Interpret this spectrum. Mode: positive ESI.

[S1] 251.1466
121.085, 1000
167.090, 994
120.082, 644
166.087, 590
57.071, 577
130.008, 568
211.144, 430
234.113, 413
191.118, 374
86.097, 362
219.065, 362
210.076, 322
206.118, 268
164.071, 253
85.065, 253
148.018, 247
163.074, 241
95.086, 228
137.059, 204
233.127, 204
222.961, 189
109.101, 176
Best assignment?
By mass alone: 109.101 C8H13+, 95.086 C7H11+, 86.097 C5H12N+, 85.065 C5H9O+, 57.071 C4H9+. Often a marker: 86.097 (leucine or isoleucine immonium); isomers are possible. No formula scored well. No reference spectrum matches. It comes off at 11.2 min.

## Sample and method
Source given for the study: cereal vinegar sediment (food)
Mass spectrometer: Q Exactive HF-X
Extract: 80% methanol
Material: cereal vinegar sediment
Method: positive mode, HSS T3, Q Exactive HF-X
Data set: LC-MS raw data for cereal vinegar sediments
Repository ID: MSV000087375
